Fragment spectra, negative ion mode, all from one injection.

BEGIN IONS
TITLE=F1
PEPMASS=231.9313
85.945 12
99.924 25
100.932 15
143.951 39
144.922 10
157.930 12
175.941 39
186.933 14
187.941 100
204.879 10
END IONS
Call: Reads as inorganic or metal-containing ion. tR 1150 s. CE 21.5.

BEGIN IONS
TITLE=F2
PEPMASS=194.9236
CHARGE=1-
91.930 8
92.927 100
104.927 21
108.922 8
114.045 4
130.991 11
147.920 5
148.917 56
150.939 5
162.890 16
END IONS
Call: Reads as inorganic or metal-containing ion. tR 1150 s. CE 21.5.

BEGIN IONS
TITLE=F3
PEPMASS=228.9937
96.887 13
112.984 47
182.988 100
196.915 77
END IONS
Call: Best ion formula, uncertain: C4H3F6O4-. This ion alone may not settle the call. tR 1156 s. CE 21.5.

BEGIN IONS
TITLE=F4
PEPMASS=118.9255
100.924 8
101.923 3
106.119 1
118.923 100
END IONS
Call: Reads as inorganic or metal-containing ion. A better scan would help confirm this. The spectrum may be mixed. tR 1156 s. CE 21.5.

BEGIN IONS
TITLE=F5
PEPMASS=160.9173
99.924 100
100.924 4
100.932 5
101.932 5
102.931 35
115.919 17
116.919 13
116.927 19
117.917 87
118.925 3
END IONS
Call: Reads as inorganic or metal-containing ion. The spectrum may be mixed. tR 1159 s. CE 21.5.

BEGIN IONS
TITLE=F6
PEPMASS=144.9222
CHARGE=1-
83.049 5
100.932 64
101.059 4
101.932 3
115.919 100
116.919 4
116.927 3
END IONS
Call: Reads as inorganic or metal-containing ion. tR 1159 s. CE 21.5.

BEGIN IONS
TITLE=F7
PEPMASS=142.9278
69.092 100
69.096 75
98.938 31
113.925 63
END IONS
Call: Reads as inorganic or metal-containing ion. A better scan would help confirm this. tR 1159 s. CE 21.5.

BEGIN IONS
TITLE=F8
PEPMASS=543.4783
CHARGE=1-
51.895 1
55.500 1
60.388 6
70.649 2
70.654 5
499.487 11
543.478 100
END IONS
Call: Best ion formula, uncertain: C36H63O3-. A better scan would help confirm this. tR 1159 s. CE 21.5.

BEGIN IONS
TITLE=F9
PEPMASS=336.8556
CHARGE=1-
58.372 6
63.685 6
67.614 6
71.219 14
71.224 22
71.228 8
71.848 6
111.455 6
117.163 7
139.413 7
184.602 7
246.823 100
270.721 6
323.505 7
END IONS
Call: Reads as inorganic or metal-containing ion. A better scan would help confirm this. tR 1160 s. CE 21.5.

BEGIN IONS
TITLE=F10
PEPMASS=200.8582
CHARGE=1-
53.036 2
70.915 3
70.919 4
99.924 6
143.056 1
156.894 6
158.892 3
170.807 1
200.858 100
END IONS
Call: Reads as inorganic or metal-containing ion. tR 1160 s. CE 21.5.

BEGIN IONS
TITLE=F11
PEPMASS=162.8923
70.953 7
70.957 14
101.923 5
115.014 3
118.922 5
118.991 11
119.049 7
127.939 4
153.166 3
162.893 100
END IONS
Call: Reads as inorganic or metal-containing ion. A better scan would help confirm this. tR 1160 s. CE 21.5.

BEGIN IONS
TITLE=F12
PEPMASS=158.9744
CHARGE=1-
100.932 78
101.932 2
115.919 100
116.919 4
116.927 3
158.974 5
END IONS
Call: Reads as inorganic or metal-containing ion. tR 1161 s. CE 21.5.

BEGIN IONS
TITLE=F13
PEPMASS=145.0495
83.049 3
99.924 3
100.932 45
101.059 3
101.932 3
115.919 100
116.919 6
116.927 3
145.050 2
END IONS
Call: Reads as inorganic or metal-containing ion. The spectrum may be mixed. tR 1161 s. CE 21.5.

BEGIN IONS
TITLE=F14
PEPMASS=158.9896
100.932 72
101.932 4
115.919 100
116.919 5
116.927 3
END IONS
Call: Reads as inorganic or metal-containing ion. The spectrum may be mixed. tR 1161 s. CE 21.5.

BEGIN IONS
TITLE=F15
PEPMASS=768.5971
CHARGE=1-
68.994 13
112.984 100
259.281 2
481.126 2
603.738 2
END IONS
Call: Best ion formula, uncertain: C42H83NNaO9-. This ion alone may not settle the call. tR 1162 s. CE 21.5.

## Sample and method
Organism or sample type: Solanum lycopersicum
Acquired on: Thermo Q Exactive Plus Orbitrap
This injection: extract: isopropanol/chloroform/methanol lipid extraction; treatment: hypoxia (48 h waterlogging); material: roots; strain: Moneymaker; method: C30 reversed phase, negative mode; chromatography: Reversed phase; Thermo Accucore C30 (150 x 2.1mm,2.6um)
Title: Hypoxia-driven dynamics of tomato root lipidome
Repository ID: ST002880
